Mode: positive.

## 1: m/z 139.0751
69.0334	109	C4H5O+ (loss of C4H6O)
71.0490	999	C4H7O+ (loss of C4H4O)
91.0540	60	C7H7+ (loss of CH4O2)
93.0697	142	C7H9+ (loss of CH2O2)
95.0489	86	C6H7O+ (loss of C2H4O)
97.0282	98	C5H5O2+ (loss of C3H6)
111.0801	96	C7H11O+ (loss of CO)
121.0281	341
121.0645	131	C8H9O+ (loss of H2O)
139.0750	329	C8H11O2+ (precursor)
Result: Likely CCCC(=O)c1ccco1 (C8H10O2, [M+H]+). Elutes at 2.7 min.
Candidates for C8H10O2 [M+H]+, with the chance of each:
CCCC(=O)c1ccco1, p=0.74
1-(furan-3-yl)butan-1-one, CCCC(=O)c1ccoc1, p=0.03
other, p=0.23

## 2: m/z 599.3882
84.0806	432	C5H10N+
102.0911	111	C5H12NO+
123.1165	321	C9H15+
159.0648	162	C7H11O4+
166.1586	143	C11H20N+
184.1691	809	C11H22NO+
202.1069	150	C9H16NO4+
216.1225	999	C10H18NO4+
285.1800	133	C14H25N2O4+
298.2004	451	C16H28NO4+
302.1954	82	C15H28NO5+
385.2686	96	C20H37N2O5+
499.2998	122	C25H43N2O8+
599.3883	772	C31H55N2O9+ (precursor)
Result: Tentative composition C31H55N2O9+. Elutes at 2.7 min.

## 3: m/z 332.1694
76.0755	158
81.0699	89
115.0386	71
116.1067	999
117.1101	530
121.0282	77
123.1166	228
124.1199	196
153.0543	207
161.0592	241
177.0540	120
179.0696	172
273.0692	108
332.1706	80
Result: Small ions: 153.0543 C8H9O3+, 123.1166 C9H15+, 116.1067 C6H14NO+, 115.0386 C5H7O3+, 81.0699 C6H9+, 76.0755 C3H10NO+. No formula scored well. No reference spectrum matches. Elutes at 2.7 min.

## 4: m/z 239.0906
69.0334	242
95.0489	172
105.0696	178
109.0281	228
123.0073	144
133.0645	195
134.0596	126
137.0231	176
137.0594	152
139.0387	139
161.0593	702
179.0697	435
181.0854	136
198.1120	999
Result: Neutral losses: C2H4O2 to 179.0697. Small ions: 139.0387 C7H7O3+, 137.0594 C8H9O2+, 109.0281 C6H5O2+, 105.0696 C8H9+, 95.0489 C6H7O+, 69.0334 C4H5O+. No formula scored well. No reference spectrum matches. Elutes at 2.8 min.

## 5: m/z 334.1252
161.0568	94	C8H10NaO2+
199.0361	796	C10H8NaO3+
200.0397	51
210.0650	58
211.0723	53	C12H12NaO2+
213.0517	359	C11H10NaO3+
228.0751	536	C12H13NaO3+•
254.0780	767
255.0814	59
270.0724	110
271.0807	999
272.0877	370	C13H15NNaO4+ (loss of C2H6O2)
302.0989	353	C14H17NNaO5+ (loss of CH4O)
334.1253	176	C15H21NNaO6+ (precursor)
Result: Likely Spirostaphylotrichin X, CCC=C1C=CC(=O)C(O)C12C(=O)N(OC)C(C)(OC)C2O (C15H21NO6, [M+Na]+). Elutes at 2.8 min.
Candidates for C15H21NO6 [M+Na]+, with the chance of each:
Spirostaphylotrichin X, CCC=C1C=CC(=O)C(O)C12C(=O)N(OC)C(C)(OC)C2O, p=0.71
other, p=0.29

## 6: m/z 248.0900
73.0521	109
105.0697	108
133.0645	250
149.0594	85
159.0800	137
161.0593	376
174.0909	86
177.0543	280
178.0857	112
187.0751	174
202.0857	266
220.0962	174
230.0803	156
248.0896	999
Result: Neutral losses: H2O to 230.0803, CO to 220.0962, CH2O2 to 202.0857, C2H2O3 to 174.0909. Small ions: 105.0697 C8H9+. No formula scored well. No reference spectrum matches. Elutes at 2.8 min.

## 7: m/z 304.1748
113.0594	999	C6H9O2+
121.0281	104	C7H5O2+
139.0386	61	C7H7O3+
151.0386	86	C8H7O3+
153.0542	249	C8H9O3+
163.0727	117
177.0541	52
191.0698	197	C11H11O3+
193.0490	69
203.0697	61
219.0646	245
221.0439	201
263.0547	170
287.0906	56
Result: Tentatively C=C(C)C(=O)OCCOCCOCCOC(=O)C(=C)C or a related isomer (C14H22O6, [M+NH4]+). Elutes at 3.0 min.
Candidates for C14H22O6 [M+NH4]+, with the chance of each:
C=C(C)C(=O)OCCOCCOCCOC(=O)C(=C)C, p=0.35
other, p=0.65

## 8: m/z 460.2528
81.0697	140	C6H9+
84.0806	120	C5H10N+
99.0438	76	C5H7O2+
101.0231	86	C4H5O3+
102.0911	114	C5H12NO+
115.0387	95	C5H7O3+
123.1165	455	C9H15+
145.0491	88	C6H9O4+
159.0647	184	C7H11O4+
189.0752	173	C8H13O5+
216.1224	851	C10H18NO4+
246.1329	999	C11H20NO5+
247.1361	74
460.2528	610	C22H38NO9+ (precursor)
Result: Likely formula C22H37NO9 ([M+H]+, ion C22H38NO9+). Elutes at 3.0 min.
Candidates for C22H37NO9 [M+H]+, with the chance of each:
COC(=O)CCC(=O)OC1CC(C)(C)N(CCOC(=O)CCC(=O)OCCO)C(C)(C)C1 (in silico), p=0.20
other, p=0.80

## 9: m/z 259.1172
93.0697	211	C7H9+
113.0594	238	C6H9O2+
121.0281	255	C7H5O2+
121.0645	188	C8H9O+
125.0593	252	C7H9O2+
153.0542	999	C8H9O3+
153.0905	476	C9H13O2+
165.0900	171	C10H13O2+ (loss of C2H6O4)
177.0542	246	C10H9O3+ (loss of C2H10O3)
183.1011	244	C10H15O3+ (loss of C2H4O3)
199.0961	154	C10H15O4+ (loss of C2H4O2)
218.0812	155
218.1144	331
231.0646	239
Result: Tentative composition C12H19O6+. Elutes at 3.1 min.
Candidates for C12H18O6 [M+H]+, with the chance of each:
Trichocladinol H, COC(=O)C12C(C(C)=O)OC(CC(O)C1O)C2C, p=0.19
2-[3,5-bis(2-hydroxyethoxy)phenoxy]ethanol, OCCOc1cc(OCCO)cc(OCCO)c1, p=0.12
COC(=O)CC1CC2OC(CC(=O)OC)CC2O1, p=0.06
other, p=0.63

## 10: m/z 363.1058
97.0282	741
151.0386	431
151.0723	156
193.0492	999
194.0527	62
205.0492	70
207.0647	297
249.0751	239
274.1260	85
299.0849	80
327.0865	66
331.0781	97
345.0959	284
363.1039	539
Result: Neutral losses: H2O to 345.0959. Candidate ion formulas, none certain: C18H19O8+ (score 0.89, explains 74%). If right, neutral C18H18O8, [M+H]+. If C18H19O8+: fragment formulas: 345.0959 C18H17O7+, 327.0865 C18H15O6+, 249.0751 C13H13O5+, 207.0647 C11H11O4+, 205.0492 C11H9O4+, 193.0492 C10H9O4+, 151.0386 C8H7O3+, 97.0282 C5H5O2+. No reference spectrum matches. Elutes at 3.1 min.

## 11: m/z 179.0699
79.0540	47	C6H7+
95.0489	87	C6H7O+ (loss of C4H4O2)
105.0696	60	C8H9+ (loss of C2H2O3)
107.0489	396	C7H7O+ (loss of C3H4O2)
120.0441	920
133.0645	69	C9H9O+ (loss of CH2O2)
135.0437	999	C8H7O2+ (loss of C2H4O)
136.0472	51
138.0546	134
161.0592	169	C10H9O2+ (loss of H2O)
162.0539	81
179.0697	317	C10H11O3+ (precursor)
Result: Likely formula C10H10O3 ([M+H]+, ion C10H11O3+). This scan alone may not settle the call. Elutes at 3.2 min.
Candidates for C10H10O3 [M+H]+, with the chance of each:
3-methyl-3,4-dihydro-1H-isochromene-5,8-dione, CC1CC2=C(CO1)C(=O)C=CC2=O, p=0.10
other, p=0.90

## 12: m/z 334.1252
116.0230	135	C6H5NaO+•
121.0645	325	C8H9O+
160.0365	332	C7H7NNaO2+
161.0580	151
163.0723	119	C8H12NaO2+
173.0443	291	C7H9O5+
179.0698	263	C10H11O3+
198.0520	329	C10H9NNaO2+
253.0702	122	C12H13O6+ (loss of C3H8NNa)
270.0725	150
271.0807	999
272.0882	436	C13H15NNaO4+ (loss of C2H6O2)
302.0990	502	C14H17NNaO5+ (loss of CH4O)
334.1249	174	C15H21NNaO6+ (precursor)
Result: Tentative composition C15H21NNaO6+. Elutes at 3.3 min.

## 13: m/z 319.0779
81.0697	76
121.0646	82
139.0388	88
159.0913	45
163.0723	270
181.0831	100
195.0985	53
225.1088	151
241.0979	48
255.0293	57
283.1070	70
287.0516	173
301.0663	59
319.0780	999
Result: Neutral losses: H2O to 301.0663, CH4O to 287.0516. Small ions: 139.0388 C7H7O3+, 121.0646 C8H9O+, 81.0697 C6H9+. No formula scored well. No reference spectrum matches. Elutes at 3.4 min.

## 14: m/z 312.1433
81.0697	673	C6H9+
82.0730	275
99.0802	999	C6H11O+
100.0835	473
111.0802	564	C7H11O+
118.0496	282	C4H8NO3+
123.0438	360	C7H7O2+
137.0595	204	C8H9O2+
139.0751	455	C8H11O2+
142.0496	205	C6H8NO3+
179.0698	235	C10H11O3+
249.0990	236	C13H15NO4+•
262.1068	360	C14H16NO4+ (loss of CH6O2)
280.1173	705	C14H18NO5+ (loss of CH4O)
Result: Likely formula C15H21NO6 ([M+H]+, ion C15H22NO6+). Elutes at 3.4 min.

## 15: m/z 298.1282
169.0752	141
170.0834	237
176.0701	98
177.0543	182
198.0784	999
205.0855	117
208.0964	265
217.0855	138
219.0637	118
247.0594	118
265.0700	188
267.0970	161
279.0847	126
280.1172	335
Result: Composition C14H20NO6+; not identified further. This scan alone may not settle the call. Much of the strong signal is not assigned to this ion. Elutes at 3.5 min.

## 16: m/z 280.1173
105.0696	262	C8H9+
133.0645	381	C9H9O+
151.0749	210	C9H11O2+
161.0592	537	C10H9O2+
176.0697	266	C10H10NO2+
179.0698	470	C10H11O3+
187.0750	268	C12H11O2+ (loss of C2H7NO3)
208.0963	345	C11H14NO3+ (loss of C3H4O2)
217.0852	999	C13H13O3+ (loss of CH5NO2)
218.0888	234
219.0647	317	C12H11O4+ (loss of C2H7NO)
233.0804	269	C13H13O4+ (loss of CH5NO)
243.0646	307
261.0751	762
Result: Tentative composition C14H18NO5+. Elutes at 3.6 min.
Candidates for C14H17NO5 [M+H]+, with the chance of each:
C=C1C(O)C2(C(=O)N1OC)C(=CCC)C=CC(=O)C2O, p=0.30
CCC=C1C=CC(=O)C(O)C12C(=O)N(OC)C1(C)OC21, p=0.09
other, p=0.61

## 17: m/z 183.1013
57.0700	272	C4H9+
72.0807	999
85.0282	280	C4H5O2+ (loss of C6H10O)
99.0438	192	C5H7O2+ (loss of C5H8O)
100.0754	709
105.0697	171	C8H9+ (loss of C2H6O3)
107.0489	304	C7H7O+ (loss of C3H8O2)
119.0853	182	C9H11+ (loss of CH2O2 + H2O)
123.0801	230	C8H11O+ (loss of C2H4O2)
137.0958	152	C9H13O+ (loss of CH2O2)
147.0801	355	C10H11O+ (loss of 2 H2O)
156.1379	134
165.0906	161	C10H13O2+ (loss of H2O)
183.1012	256	C10H15O3+ (precursor)
Result: Composition C10H15O3+; not identified further. Elutes at 3.7 min.

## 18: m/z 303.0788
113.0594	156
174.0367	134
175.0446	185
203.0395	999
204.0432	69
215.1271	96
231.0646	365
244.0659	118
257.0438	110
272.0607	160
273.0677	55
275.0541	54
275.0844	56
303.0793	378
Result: Neutral losses: C5H7NO3 to 174.0367. Small ions: 113.0594 C6H9O2+. No formula scored well. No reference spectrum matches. Elutes at 3.9 min.

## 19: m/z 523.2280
121.0282	247	C7H5O2+
123.0438	147	C7H7O2+
151.0387	277	C8H7O3+
153.0543	495	C8H9O3+
159.0801	175	C11H11O+
161.0594	159	C10H9O2+
167.0700	204	C9H11O3+
177.0543	335	C10H9O3+
179.0699	128	C10H11O3+
203.0934	457	C12H13NO2+•
230.0806	675	C13H12NO3+
231.0876	265	C13H13NO3+•
234.1118	370	C13H16NO3+
262.1068	999	C14H16NO4+
Result: Tentative composition C25H35N2O10+. Another ion of the same compound would help confirm this. Elutes at 3.9 min.

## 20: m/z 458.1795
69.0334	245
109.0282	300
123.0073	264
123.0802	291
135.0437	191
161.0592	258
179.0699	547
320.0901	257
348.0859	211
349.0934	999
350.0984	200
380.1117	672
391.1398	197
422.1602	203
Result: Small ions: 123.0802 C8H11O+, 109.0282 C6H5O2+, 69.0334 C4H5O+. No formula scored well. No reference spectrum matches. Elutes at 3.9 min.

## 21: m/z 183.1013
72.0807	323
85.0282	695	C4H5O2+ (loss of C6H10O)
99.0439	414	C5H7O2+ (loss of C5H8O)
100.0755	245
113.0231	276	C5H5O3+ (loss of C5H10)
119.0853	285	C9H11+ (loss of CH2O2 + H2O)
123.0801	336	C8H11O+ (loss of C2H4O2)
125.0595	344	C7H9O2+ (loss of C3H6O)
137.0959	310	C9H13O+ (loss of CH2O2)
139.0751	485	C8H11O2+ (loss of C2H4O)
147.0801	287	C10H11O+ (loss of 2 H2O)
165.0907	339	C10H13O2+ (loss of H2O)
167.0699	269	C9H11O3+ (loss of CH4)
183.1013	999	C10H15O3+ (precursor)
Result: Likely formula C10H14O3 ([M+H]+, ion C10H15O3+). Elutes at 4.2 min.

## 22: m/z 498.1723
136.0128	180
199.0362	454	C10H8NaO3+
213.0519	192	C11H10NaO3+
215.1273	385	C11H19O4+
219.0623	692	C10H12NaO4+
228.0754	348	C12H13NaO3+•
241.0703	205	C11H13O6+
249.0730	143	C11H14NaO5+
254.0781	431	C13H13NNaO3+
270.0730	115	C13H13NNaO4+
271.0810	840	C12H15O7+
272.0886	999	C13H15NNaO4+
302.0989	481	C14H17NNaO5+
498.1723	386	C24H29NNaO9+ (precursor)
Result: Tentative composition C24H29NNaO9+. Elutes at 4.2 min.

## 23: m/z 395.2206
93.0697	310	C7H9+
121.0646	533	C8H9O+
123.0802	444	C8H11O+
135.0802	476	C9H11O+
175.1114	999	C12H15O+
235.1477	405	C18H19+
243.1374	320	C16H19O2+
291.1725	485
309.1829	386
319.1685	328	C22H23O2+ (loss of C3H8O2)
331.2047	597	C24H27O+ (loss of CH2O2 + H2O)
337.1786	437	C22H25O3+ (loss of C3H6O)
377.2090	574
395.2193	866	C25H31O4+ (precursor)
Result: Tentative composition C25H31O4+. Elutes at 4.3 min.

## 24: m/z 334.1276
97.0282	149	C5H5O2+
101.0595	153	C5H9O2+
132.0441	246	C8H6NO+
150.0547	534	C8H8NO2+
174.0909	137	C11H12NO+
184.0753	264	C12H10NO+
202.0859	617	C12H12NO2+
205.0832	552
220.0963	999	C12H14NO3+
270.0417	223
273.1446	98
288.0522	254
293.0575	385
311.0683	97
Result: Likely formula C17H19NO6 ([M+H]+, ion C17H20NO6+). Elutes at 4.3 min.

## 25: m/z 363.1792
69.0334	101	C4H5O+
81.0697	184	C6H9+
83.0490	104	C5H7O+
93.0697	133	C7H9+
107.0853	169	C8H11+
109.0282	373	C6H5O2+
121.1009	154
130.0649	193
131.0852	110	C10H11+
137.0231	999	C7H5O3+
149.0958	240	C10H13O+
161.0593	186	C10H9O2+
179.0699	456	C10H11O3+
363.1772	146	C20H27O6+ (precursor)
Result: Likely formula C20H26O6 ([M+H]+, ion C20H27O6+). Elutes at 4.5 min.

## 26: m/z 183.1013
85.0282	486	C4H5O2+ (loss of C6H10O)
95.0853	217	C7H11+ (loss of C3H4O3)
99.0439	329	C5H7O2+ (loss of C5H8O)
105.0697	195	C8H9+ (loss of C2H6O3)
107.0489	284	C7H7O+ (loss of C3H8O2)
119.0853	243	C9H11+ (loss of CH2O2 + H2O)
123.0801	327	C8H11O+ (loss of C2H4O2)
125.0595	320	C7H9O2+ (loss of C3H6O)
137.0959	250	C9H13O+ (loss of CH2O2)
139.0751	415	C8H11O2+ (loss of C2H4O)
147.0801	312	C10H11O+ (loss of 2 H2O)
165.0907	321	C10H13O2+ (loss of H2O)
167.0700	239	C9H11O3+ (loss of CH4)
183.1014	999	C10H15O3+ (precursor)
Result: Likely formula C10H14O3 ([M+H]+, ion C10H15O3+). Elutes at 4.5 min.

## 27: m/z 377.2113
109.0646	163	C7H9O+
259.1475	284	C20H19+
261.1628	147	C20H21+
279.1736	313	C20H23O+ (loss of C5H6O2)
313.1944	283	C24H25+ (loss of CH2O2 + H2O)
315.1524	178
317.1886	232	C23H25O+ (loss of C2H4O2)
319.1691	173	C22H23O2+ (loss of C3H6O)
331.2047	999	C24H27O+ (loss of CH2O2)
332.2084	155
341.1888	221	C25H25O+ (loss of 2 H2O)
356.1194	268
359.1991	477	C25H27O2+ (loss of H2O)
377.2102	483	C25H29O3+ (precursor)
Result: Likely formula C25H28O3 ([M+H]+, ion C25H29O3+). Elutes at 4.6 min.

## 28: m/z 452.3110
70.0650	222	C4H8N+
100.1118	999	C6H14N+
184.1328	398	C10H18NO2+
212.1276	523	C11H18NO3+
452.3108	139	C24H42N3O5+ (precursor)
Result: Likely formula C24H41N3O5 ([M+H]+, ion C24H42N3O5+). Elutes at 4.6 min.

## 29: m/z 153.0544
79.0541	170	C6H7+ (loss of C2H2O3)
85.0282	100	C4H5O2+ (loss of C4H4O)
93.0333	76	C6H5O+ (loss of C2H4O2)
97.0646	149	C6H9O+ (loss of C2O2)
107.0489	162	C7H7O+ (loss of CH2O2)
107.0853	98
110.0598	324
111.0439	91	C6H7O2+ (loss of C2H2O)
121.0281	999	C7H5O2+ (loss of CH4O)
125.0595	172	C7H9O2+ (loss of CO)
135.0438	99	C8H7O2+ (loss of H2O)
135.0801	72
136.0390	80
153.0543	267	C8H9O3+ (precursor)
Result: Likely formula C8H8O3 ([M+H]+, ion C8H9O3+). Elutes at 4.6 min.

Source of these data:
Organism: Alternaria
Acquired on: Q Exactive
Preparation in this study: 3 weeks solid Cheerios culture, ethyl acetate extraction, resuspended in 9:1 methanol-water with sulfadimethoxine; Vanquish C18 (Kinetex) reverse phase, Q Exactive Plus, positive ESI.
Time: 3 weeks
Extract: ethyl acetate
Method: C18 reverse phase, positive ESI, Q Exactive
Material: fungal culture extract
Project: Chemical and Genetic Fungal Diversity
MassIVE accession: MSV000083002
